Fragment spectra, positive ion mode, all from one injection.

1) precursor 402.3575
- mass=283.263;height=100 = C18H35O2+
- mass=284.266;height=24
- mass=402.357;height=23 = precursor
- mass=95.086;height=2
Result: Likely 2-hexadecanoyloxyethyl-bis(2-hydroxyethyl)-methylazanium, CCCCCCCCCCCCCCCC(=O)OCC[N+](C)(CCO)CCO or a close isomer (C23H48NO4, [M]+). Confidence 0.70. RT = 321 s.
Possible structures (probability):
  70% 2-hexadecanoyloxyethyl-bis(2-hydroxyethyl)-methylazanium, CCCCCCCCCCCCCCCC(=O)OCC[N+](C)(CCO)CCO as [M]+
  3% 2-[2-[2-(methylamino)ethoxy]ethoxy]ethyl hexadecanoate, CCCCCCCCCCCCCCCC(=O)OCCOCCOCCNC as [M+H]+
  27% something else

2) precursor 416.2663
- mass=89.060;height=100 = C4H9O2+
- mass=151.096;height=90 = C6H15O4+
- mass=319.284;height=79 = C18H39O4+ (loss of H3NO3S)
- mass=133.086;height=35 = C6H13O3+
- mass=320.287;height=20
- mass=85.102;height=16 = C6H13+
- mass=187.023;height=12
- mass=152.100;height=7
- mass=215.018;height=7
- mass=107.071;height=7 = C4H11O3+
- mass=141.018;height=6 = C6H5O4+
- mass=169.013;height=6
- mass=159.029;height=6 = C6H7O5+
- mass=90.063;height=5
Result: Likely 2-[2-(2-dodecoxyethoxy)ethoxy]ethyl hydrogen sulfate, CCCCCCCCCCCCOCCOCCOCCOS(=O)(=O)O or a close isomer (C18H38O7S, [M+NH4]+). Likely class: Organic sulfuric acids and derivatives. Confidence 0.70. RT = 322 s.
Possible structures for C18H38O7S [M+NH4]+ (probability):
  70% 2-[2-(2-dodecoxyethoxy)ethoxy]ethyl hydrogen sulfate, CCCCCCCCCCCCOCCOCCOCCOS(=O)(=O)O
  30% something else

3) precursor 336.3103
- mass=89.060;height=100
- mass=151.096;height=68 = C6H15O4+
- mass=133.086;height=29
- mass=319.284;height=20 = C18H39O4+ (loss of NH3)
- mass=85.102;height=17 = C6H13+
- mass=107.071;height=7 = C4H11O3+
- mass=152.100;height=6
- mass=320.288;height=6
- mass=90.064;height=5
- mass=97.102;height=5 = C7H13+
- mass=95.086;height=5 = C7H11+
- mass=81.070;height=4 = C6H9+
- mass=109.101;height=3
- mass=83.086;height=3
Result: Tentatively Triethylene Glycol Monododecyl Ether, CCCCCCCCCCCCOCCOCCOCCO or a related isomer (C18H38O4, [M+NH4]+). Likely class: Organooxygen compounds. Confidence 0.70. RT = 322 s.
Possible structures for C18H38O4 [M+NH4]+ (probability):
  70% Triethylene Glycol Monododecyl Ether, CCCCCCCCCCCCOCCOCCOCCO
  30% something else

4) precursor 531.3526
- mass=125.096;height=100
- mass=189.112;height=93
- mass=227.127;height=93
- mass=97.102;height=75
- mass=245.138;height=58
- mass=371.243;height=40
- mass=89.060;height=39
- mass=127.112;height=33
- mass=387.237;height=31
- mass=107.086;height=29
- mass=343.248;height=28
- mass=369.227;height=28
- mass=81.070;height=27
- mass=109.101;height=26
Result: Ranked ion formulas (unconfirmed): C28H51O9+, score 0.85. If right, neutral C28H50O9, [M+H]+. Under C28H51O9+: main product ions: 387.237 C20H35O7+, 371.243 C20H35O6+, 369.227 C20H33O6+, 343.248 C19H35O5+, 245.138 C12H21O5+, 227.127 C12H19O4+, 189.112 C9H17O4+, 127.112 C8H15O+, 109.101 C8H13+, 107.086 C8H11+, 97.102 C7H13+, 89.060 C4H9O2+, 81.070 C6H9+. RT = 323 s

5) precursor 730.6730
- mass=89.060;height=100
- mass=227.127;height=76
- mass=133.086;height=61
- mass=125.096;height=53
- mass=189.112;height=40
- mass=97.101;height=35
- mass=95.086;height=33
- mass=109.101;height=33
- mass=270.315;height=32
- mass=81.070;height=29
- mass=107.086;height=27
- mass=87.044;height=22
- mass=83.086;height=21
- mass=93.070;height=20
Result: By mass alone: 109.101 C8H13+, 107.086 C8H11+, 97.101 C7H13+, 95.086 C7H11+, 93.070 C7H9+, 89.060 C4H9O2+, 87.044 C4H7O2+, 83.086 C6H11+, 81.070 C6H9+. Commonly read as 89.060 (polyethylene glycol unit), though other structures fit. RT = 323 s

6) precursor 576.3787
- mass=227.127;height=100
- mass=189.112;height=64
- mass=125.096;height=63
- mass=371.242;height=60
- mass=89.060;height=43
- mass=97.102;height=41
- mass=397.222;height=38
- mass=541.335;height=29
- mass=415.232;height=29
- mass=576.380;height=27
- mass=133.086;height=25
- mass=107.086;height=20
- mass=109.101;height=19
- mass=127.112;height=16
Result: By mass alone: 133.086 C6H13O3+, 109.101 C8H13+, 107.086 C8H11+, 97.102 C7H13+, 89.060 C4H9O2+. Commonly read as 133.086 (polyethylene glycol unit), 89.060 (polyethylene glycol unit), though other structures fit. RT = 323 s

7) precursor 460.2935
- mass=89.060;height=100 = C4H9O2+
- mass=363.310;height=97 = C20H43O5+ (loss of H3NO3S)
- mass=133.086;height=45 = C6H13O3+
- mass=195.122;height=43 = C8H19O5+
- mass=364.313;height=27
- mass=85.102;height=16 = C6H13+
- mass=177.112;height=12 = C8H17O4+
- mass=151.096;height=7 = C6H15O4+
- mass=107.070;height=7 = C4H11O3+
- mass=257.247;height=5 = C16H33O2+
- mass=90.063;height=5
- mass=196.126;height=4
- mass=97.102;height=3
- mass=134.089;height=3
Result: Likely CCCCCCCCCCCCOCCOCCOCCOCCOS(=O)(=O)O or a close isomer (C20H42O8S, [M+NH4]+). Likely class: Organic sulfuric acids and derivatives. Confidence 0.75. RT = 324 s.
Possible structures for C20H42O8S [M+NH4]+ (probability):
  75% CCCCCCCCCCCCOCCOCCOCCOCCOS(=O)(=O)O
  25% something else

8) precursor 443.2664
- mass=89.060;height=100 = C4H9O2+
- mass=133.086;height=42 = C6H13O3+
- mass=195.122;height=41 = C8H19O5+
- mass=363.310;height=39 = C20H43O5+ (loss of SO3)
- mass=85.102;height=16 = C6H13+
- mass=177.112;height=11 = C8H17O4+
- mass=364.313;height=11
- mass=107.070;height=7 = C4H11O3+
- mass=151.096;height=6 = C6H15O4+
- mass=90.063;height=5
- mass=196.126;height=4
- mass=97.102;height=4
- mass=257.247;height=4
- mass=134.089;height=3
Result: Likely CCCCCCCCCCCCOCCOCCOCCOCCOS(=O)(=O)O or a close isomer (C20H42O8S, [M+H]+). Likely class: Organic sulfuric acids and derivatives. Confidence 0.73. RT = 324 s.
Possible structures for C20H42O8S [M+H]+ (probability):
  73% CCCCCCCCCCCCOCCOCCOCCOCCOS(=O)(=O)O
  27% something else

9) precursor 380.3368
- mass=89.060;height=100
- mass=133.086;height=44
- mass=195.122;height=43 = C8H19O5+
- mass=363.310;height=35 = C20H43O5+ (loss of NH3)
- mass=85.102;height=20 = C6H13+
- mass=364.314;height=12
- mass=177.112;height=10
- mass=151.096;height=7 = C6H15O4+
- mass=107.071;height=7 = C4H11O3+
- mass=90.063;height=5
- mass=95.086;height=5 = C7H11+
- mass=196.126;height=5
- mass=81.070;height=4 = C6H9+
- mass=97.102;height=4
Result: Likely 3,6,9,12-Tetraoxatetracosan-1-ol, CCCCCCCCCCCCOCCOCCOCCOCCO or a close isomer (C20H42O5, [M+NH4]+). Likely class: Organooxygen compounds. Confidence 0.81. RT = 324 s.
Possible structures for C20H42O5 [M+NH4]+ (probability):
  81% 3,6,9,12-Tetraoxatetracosan-1-ol, CCCCCCCCCCCCOCCOCCOCCOCCO
  6% 2-[2-[2-[2-(3-methylundecoxy)ethoxy]ethoxy]ethoxy]ethanol, CCCCCCCCC(C)CCOCCOCCOCCOCCO
  13% something else

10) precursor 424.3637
- mass=89.060;height=100
- mass=133.086;height=54
- mass=407.336;height=23 = C22H47O6+ (loss of NH3)
- mass=239.149;height=20 = C10H23O6+
- mass=85.102;height=20 = C6H13+
- mass=177.112;height=11
- mass=408.339;height=8
- mass=95.086;height=6 = C7H11+
- mass=97.102;height=6 = C7H13+
- mass=81.070;height=5 = C6H9+
- mass=90.063;height=5
- mass=322.309;height=5 = C21H40NO+
- mass=151.096;height=5 = C6H15O4+
- mass=109.101;height=4 = C8H13+
Result: Likely Laureth-5, CCCCCCCCCCCCOCCOCCOCCOCCOCCO or a close isomer (C22H46O6, [M+NH4]+). Likely class: Organooxygen compounds. Confidence 0.72. RT = 324 s.
Possible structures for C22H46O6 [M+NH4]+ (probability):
  72% Laureth-5, CCCCCCCCCCCCOCCOCCOCCOCCOCCO
  28% something else

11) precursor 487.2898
- mass=89.060;height=100 = C4H9O2+
- mass=133.086;height=54 = C6H13O3+
- mass=239.148;height=19 = C10H23O6+
- mass=407.336;height=19 = C22H47O6+ (loss of SO3)
- mass=85.102;height=17 = C6H13+
- mass=177.112;height=11 = C8H17O4+
- mass=97.101;height=6 = C7H13+
- mass=408.338;height=6
- mass=257.247;height=5 = C16H33O2+
- mass=90.063;height=5
- mass=134.089;height=4
- mass=83.086;height=4
- mass=217.143;height=4
- mass=151.096;height=4
Result: Tentatively C12-alkyl-5-ethoxy-sulfate, CCCCCCCCCCCCOCCOCCOCCOCCOCCOS(=O)(=O)O or a related isomer (C22H46O9S, [M+H]+). Likely class: Organic sulfuric acids and derivatives. Confidence 0.62. RT = 324 s.
Possible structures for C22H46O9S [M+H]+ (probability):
  62% C12-alkyl-5-ethoxy-sulfate, CCCCCCCCCCCCOCCOCCOCCOCCOCCOS(=O)(=O)O
  38% something else

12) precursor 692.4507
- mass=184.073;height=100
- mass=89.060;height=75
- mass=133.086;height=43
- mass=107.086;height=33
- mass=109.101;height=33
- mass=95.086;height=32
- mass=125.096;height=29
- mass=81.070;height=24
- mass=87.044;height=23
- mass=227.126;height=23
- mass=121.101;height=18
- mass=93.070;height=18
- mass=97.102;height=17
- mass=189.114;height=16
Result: By mass alone: 133.086 C6H13O3+, 121.101 C9H13+, 109.101 C8H13+, 107.086 C8H11+, 97.102 C7H13+, 95.086 C7H11+, 93.070 C7H9+, 89.060 C4H9O2+, 87.044 C4H7O2+, 81.070 C6H9+. Commonly read as 133.086 (polyethylene glycol unit), 89.060 (polyethylene glycol unit), though other structures fit. RT = 325 s

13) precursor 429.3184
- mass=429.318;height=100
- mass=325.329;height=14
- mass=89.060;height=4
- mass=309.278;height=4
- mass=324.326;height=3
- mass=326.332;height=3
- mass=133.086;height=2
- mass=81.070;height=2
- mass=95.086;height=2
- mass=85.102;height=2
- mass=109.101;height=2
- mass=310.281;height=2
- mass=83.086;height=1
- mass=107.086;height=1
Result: Best ion formula, uncertain: C22H46NaO6+. RT = 325 s

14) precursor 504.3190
- mass=89.060;height=100 = C4H9O2+
- mass=407.336;height=76 = C22H47O6+ (loss of H3NO3S)
- mass=133.086;height=61 = C6H13O3+
- mass=408.339;height=23
- mass=239.148;height=22 = C10H23O6+
- mass=85.102;height=17 = C6H13+
- mass=177.112;height=14 = C8H17O4+
- mass=257.247;height=7 = C16H33O2+
- mass=97.102;height=5 = C7H13+
- mass=90.063;height=5
- mass=134.089;height=4
- mass=95.086;height=4 = C7H11+
- mass=151.096;height=4
- mass=87.045;height=4
Result: Likely C12-alkyl-5-ethoxy-sulfate, CCCCCCCCCCCCOCCOCCOCCOCCOCCOS(=O)(=O)O or a close isomer (C22H46O9S, [M+NH4]+). Likely class: Organic sulfuric acids and derivatives. Confidence 0.73. RT = 326 s.
Possible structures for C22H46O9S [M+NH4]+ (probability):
  73% C12-alkyl-5-ethoxy-sulfate, CCCCCCCCCCCCOCCOCCOCCOCCOCCOS(=O)(=O)O
  27% something else

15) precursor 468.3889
- mass=89.060;height=100
- mass=133.086;height=57
- mass=85.102;height=20 = C6H13+
- mass=177.112;height=19
- mass=451.364;height=14 = C24H51O7+ (loss of NH3)
- mass=283.175;height=13 = C12H27O7+
- mass=257.247;height=5 = C16H33O2+
- mass=97.101;height=5 = C7H13+
- mass=452.367;height=5
- mass=95.086;height=4 = C7H11+
- mass=87.044;height=4 = C4H7O2+
- mass=90.063;height=4
- mass=117.091;height=3
- mass=134.089;height=3
Result: Ion C24H54NO7+, likely [M+NH4]+ of C24H50O7; structure open. Likely class: Organooxygen compounds. Confidence 0.80. RT = 326 s.
Possible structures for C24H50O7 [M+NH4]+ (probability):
  38% Hexaethylene glycol monododecyl ether, CCCCCCCCCCCCOCCOCCOCCOCCOCCOCCO
  5% CCCCCCCCCCC(C)OCCOCCOCCOCCOCCOCCO (in silico)
  57% something else

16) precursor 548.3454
- mass=89.060;height=100 = C4H9O2+
- mass=133.086;height=56 = C6H13O3+
- mass=451.362;height=45 = C24H51O7+ (loss of H3NO3S)
- mass=177.112;height=19 = C8H17O4+
- mass=85.102;height=17 = C6H13+
- mass=452.365;height=16
- mass=283.174;height=13 = C12H27O7+
- mass=257.247;height=8 = C16H33O2+
- mass=468.388;height=6
- mass=90.063;height=5
- mass=97.102;height=5 = C7H13+
- mass=134.089;height=4
- mass=117.091;height=4
- mass=301.273;height=4
Result: Tentatively CCCCCCCCCCCCOCCOCCOCCOCCOCCOCCOS(=O)(=O)O or a related isomer (C24H50O10S, [M+NH4]+). Likely class: Organic sulfuric acids and derivatives. Confidence 0.69. RT = 327 s.
Possible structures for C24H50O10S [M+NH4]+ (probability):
  69% CCCCCCCCCCCCOCCOCCOCCOCCOCCOCCOS(=O)(=O)O
  31% something else

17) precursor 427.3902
- mass=324.326;height=100 = C21H42NO+
- mass=325.329;height=30
- mass=309.278;height=9 = C20H37O2+
- mass=95.086;height=3
- mass=89.060;height=3
- mass=85.102;height=3
- mass=326.332;height=2
- mass=83.086;height=2
- mass=109.101;height=2
Result: Tentatively carboxymethyl-dimethyl-[3-(octadecanoylamino)propyl]azanium, CCCCCCCCCCCCCCCCCC(=O)NCCC[N+](C)(C)CC(=O)[O-] or a related isomer (C25H50N2O3, [M+H]+). Confidence 0.68. RT = 327 s.
Possible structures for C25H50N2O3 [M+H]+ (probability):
  68% carboxymethyl-dimethyl-[3-(octadecanoylamino)propyl]azanium, CCCCCCCCCCCCCCCCCC(=O)NCCC[N+](C)(C)CC(=O)[O-]
  6% CC(C)CCCCCCCCCCCCCCC(=O)NCCC[N+](C)(C)CC(=O)[O-]
  26% something else

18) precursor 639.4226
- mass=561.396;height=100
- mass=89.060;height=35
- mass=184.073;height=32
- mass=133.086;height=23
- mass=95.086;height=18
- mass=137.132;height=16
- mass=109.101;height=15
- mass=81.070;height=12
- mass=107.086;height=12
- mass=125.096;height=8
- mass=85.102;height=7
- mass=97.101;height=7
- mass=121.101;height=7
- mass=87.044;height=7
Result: By mass alone: 137.132 C10H17+, 121.101 C9H13+, 109.101 C8H13+, 107.086 C8H11+, 97.101 C7H13+, 95.086 C7H11+, 89.060 C4H9O2+, 87.044 C4H7O2+, 85.102 C6H13+, 81.070 C6H9+. Commonly read as 89.060 (polyethylene glycol unit), though other structures fit. RT = 328 s

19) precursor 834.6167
- mass=89.060;height=100 = C4H9O2+
- mass=133.086;height=64 = C6H13O3+
- mass=85.102;height=23 = C6H13+
- mass=284.330;height=22 = C19H42N+
- mass=177.112;height=20 = C8H17O4+
- mass=87.044;height=17 = C4H7O2+
- mass=117.091;height=13 = C6H13O2+
- mass=737.501;height=7
- mass=131.070;height=5 = C6H11O3+
- mass=134.089;height=4
- mass=221.138;height=4 = C10H21O5+
- mass=90.063;height=4
- mass=447.347;height=4
- mass=111.117;height=4
Result: Best ion formula, uncertain: C41H88NO15+. Likely class: Organooxygen compounds. Confidence 0.85. RT = 328 s

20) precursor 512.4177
- mass=89.060;height=100 = C4H9O2+
- mass=133.086;height=62 = C6H13O3+
- mass=177.112;height=20 = C8H17O4+
- mass=85.102;height=16 = C6H13+
- mass=327.201;height=13 = C14H31O8+
- mass=495.389;height=8 = C26H55O8+ (loss of NH3)
- mass=87.045;height=6 = C4H7O2+
- mass=97.102;height=5 = C7H13+
- mass=117.091;height=4 = C6H13O2+
- mass=221.138;height=4 = C10H21O5+
- mass=95.086;height=4 = C7H11+
- mass=257.247;height=4 = C16H33O2+
- mass=90.063;height=4
- mass=496.392;height=4
Result: Tentatively Dodecylheptaglycol, CCCCCCCCCCCCOCCOCCOCCOCCOCCOCCOCCO or a related isomer (C26H54O8, [M+NH4]+). Likely class: Organooxygen compounds. Confidence 0.69. RT = 328 s.
Possible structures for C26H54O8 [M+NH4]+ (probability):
  69% Dodecylheptaglycol, CCCCCCCCCCCCOCCOCCOCCOCCOCCOCCOCCO
  31% something else

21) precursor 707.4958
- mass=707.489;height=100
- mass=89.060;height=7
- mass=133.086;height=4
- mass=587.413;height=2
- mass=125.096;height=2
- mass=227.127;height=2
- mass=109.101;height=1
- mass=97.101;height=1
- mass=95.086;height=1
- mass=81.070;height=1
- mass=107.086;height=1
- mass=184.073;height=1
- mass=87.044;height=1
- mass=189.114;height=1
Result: Ranked ion formulas (unconfirmed): C36H72N2O9P+, score 0.20. By mass alone: 133.086 C6H13O3+, 109.101 C8H13+, 107.086 C8H11+, 97.101 C7H13+, 95.086 C7H11+, 89.060 C4H9O2+, 87.044 C4H7O2+, 81.070 C6H9+. Commonly read as 133.086 (polyethylene glycol unit), 89.060 (polyethylene glycol unit), though other structures fit. RT = 329 s

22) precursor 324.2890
- mass=95.086;height=100 = C7H11+
- mass=324.289;height=99 = precursor
- mass=81.070;height=94 = C6H9+
- mass=109.101;height=56 = C8H13+
- mass=83.086;height=45 = C6H11+
- mass=97.102;height=39 = C7H13+
- mass=121.101;height=38 = C9H13+
- mass=135.117;height=35 = C10H15+
- mass=306.279;height=33 = C20H36NO+ (loss of H2O)
- mass=93.070;height=32 = C7H9+
- mass=107.086;height=29 = C8H11+
- mass=307.268;height=29
- mass=123.117;height=28 = C9H15+
- mass=247.242;height=27 = C18H31+ (loss of C2H7NO2)
Result: Ion C20H38NO2+, likely [M+H]+ of C20H37NO2; structure open. Confidence 0.95. RT = 329 s

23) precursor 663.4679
- mass=663.463;height=100 = precursor
- mass=89.060;height=10 = C4H9O2+
- mass=133.086;height=5 = C6H13O3+
- mass=543.386;height=2 = C28H56NaO8+
- mass=184.073;height=2 = C9H12O4+•
- mass=177.112;height=2 = C8H17O4+
- mass=95.086;height=2 = C7H11+
- mass=109.101;height=1 = C8H13+
- mass=85.102;height=1 = C6H13+
- mass=87.044;height=1 = C4H7O2+
- mass=107.086;height=1 = C8H11+
- mass=125.096;height=1
- mass=97.101;height=1 = C7H13+
- mass=81.070;height=1 = C6H9+
Result: Best ion formula, uncertain: C33H68NaO11+. This ion alone may not settle the call. Confidence 0.74. RT = 329 s

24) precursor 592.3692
- mass=89.060;height=100 = C4H9O2+
- mass=133.086;height=62 = C6H13O3+
- mass=495.388;height=42 = C26H55O8+ (loss of H3NO3S)
- mass=177.112;height=20 = C8H17O4+
- mass=85.102;height=16 = C6H13+
- mass=496.392;height=15
- mass=512.415;height=12
- mass=327.201;height=12 = C14H31O8+
- mass=257.247;height=9 = C16H33O2+
- mass=87.045;height=7 = C4H7O2+
- mass=301.273;height=6 = C18H37O3+
- mass=97.102;height=6 = C7H13+
- mass=117.091;height=6 = C6H13O2+
- mass=134.089;height=5
Result: Tentatively CCCCCCCCCCCCOCCOCCOCCOCCOCCOCCOCCOS(=O)(=O)O or a related isomer (C26H54O11S, [M+NH4]+). Likely class: Organic sulfuric acids and derivatives. Confidence 0.56. RT = 329 s.
Possible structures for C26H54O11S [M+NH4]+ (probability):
  56% CCCCCCCCCCCCOCCOCCOCCOCCOCCOCCOCCOS(=O)(=O)O
  44% something else

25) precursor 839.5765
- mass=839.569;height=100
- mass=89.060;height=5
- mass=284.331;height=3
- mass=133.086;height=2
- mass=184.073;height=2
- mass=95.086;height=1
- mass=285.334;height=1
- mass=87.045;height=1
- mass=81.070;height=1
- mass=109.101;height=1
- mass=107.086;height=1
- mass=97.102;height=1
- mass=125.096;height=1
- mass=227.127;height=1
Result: By mass alone: 133.086 C6H13O3+, 109.101 C8H13+, 107.086 C8H11+, 97.102 C7H13+, 95.086 C7H11+, 89.060 C4H9O2+, 87.045 C4H7O2+, 81.070 C6H9+. Commonly read as 133.086 (polyethylene glycol unit), 89.060 (polyethylene glycol unit), though other structures fit. RT = 329 s

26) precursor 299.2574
- mass=240.232;height=100
- mass=95.086;height=33 = C7H11+
- mass=97.101;height=30 = C7H13+
- mass=83.086;height=29 = C6H11+
- mass=81.070;height=25 = C6H9+
- mass=109.101;height=22 = C8H13+
- mass=299.258;height=14 = precursor
- mass=111.117;height=14 = C8H15+
- mass=99.081;height=12 = C6H11O+
- mass=133.101;height=11 = C10H13+
- mass=123.117;height=11 = C9H15+
- mass=263.237;height=10 = C18H31O+ (loss of 2 H2O)
- mass=245.226;height=10 = C18H29+ (loss of 3 H2O)
- mass=121.101;height=9 = C9H13+
Result: Ion formula C18H35O3+; adduct and structure open. Confidence 0.97. RT = 329 s

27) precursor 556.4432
- mass=89.060;height=100 = C4H9O2+
- mass=133.086;height=57 = C6H13O3+
- mass=177.112;height=20 = C8H17O4+
- mass=85.102;height=15 = C6H13+
- mass=371.227;height=8 = C16H35O9+
- mass=227.127;height=6 = C12H19O4+
- mass=97.101;height=6 = C7H13+
- mass=257.247;height=6 = C16H33O2+
- mass=539.415;height=6 = C28H59O9+ (loss of NH3)
- mass=117.091;height=6 = C6H13O2+
- mass=87.044;height=6 = C4H7O2+
- mass=245.138;height=5 = C12H21O5+
- mass=523.363;height=5
- mass=125.096;height=5
Result: Tentatively Octaethylene glycol monododecyl ether, CCCCCCCCCCCCOCCOCCOCCOCCOCCOCCOCCOCCO or a related isomer (C28H58O9, [M+NH4]+). Likely class: Organooxygen compounds. Confidence 0.57. RT = 330 s.
Possible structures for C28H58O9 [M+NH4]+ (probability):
  57% Octaethylene glycol monododecyl ether, CCCCCCCCCCCCOCCOCCOCCOCCOCCOCCOCCOCCO
  43% something else

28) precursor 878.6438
- mass=89.060;height=100 = C4H9O2+
- mass=133.086;height=64 = C6H13O3+
- mass=177.112;height=20 = C8H17O4+
- mass=85.102;height=19 = C6H13+
- mass=87.045;height=18 = C4H7O2+
- mass=117.091;height=12 = C6H13O2+
- mass=284.331;height=9 = C19H42N+
- mass=131.070;height=5 = C6H11O3+
- mass=90.063;height=5
- mass=221.138;height=4 = C10H21O5+
- mass=447.346;height=4
- mass=134.089;height=4
- mass=97.101;height=4
- mass=781.525;height=3
Result: Ion C43H92NO16+, likely [M+NH4]+ of C43H88O16; structure open. Confidence 0.71. RT = 331 s.
Possible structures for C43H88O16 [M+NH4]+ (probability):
  36% CCCCCCCCCCCCCOCCOCCOCCOCCOCCOCCOCCOCCOCCOCCOCCOCCOCCOCCOCCO
  7% CC(C)CCCCCCCCCCOCCOCCOCCOCCOCCOCCOCCOCCOCCOCCOCCOCCOCCOCCOCCO
  57% something else

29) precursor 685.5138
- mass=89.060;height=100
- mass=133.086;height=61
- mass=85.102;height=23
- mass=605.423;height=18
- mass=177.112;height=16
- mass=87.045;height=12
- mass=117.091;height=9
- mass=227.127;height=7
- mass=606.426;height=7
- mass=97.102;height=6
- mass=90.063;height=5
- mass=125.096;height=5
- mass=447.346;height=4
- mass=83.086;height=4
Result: By mass alone: 133.086 C6H13O3+, 117.091 C6H13O2+, 97.102 C7H13+, 89.060 C4H9O2+, 87.045 C4H7O2+, 85.102 C6H13+. Commonly read as 133.086 (polyethylene glycol unit), 89.060 (polyethylene glycol unit), though other structures fit. RT = 331 s

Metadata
Listed for the study as a whole: Homo sapiens, environmental samples
Mass spectrometer: Orbitrap (Q-Exactive)
Preparation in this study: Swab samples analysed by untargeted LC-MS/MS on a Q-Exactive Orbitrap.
Study design: Runs are organised into five groups on two plates, with blanks and QC runs.
Material: swab
Repository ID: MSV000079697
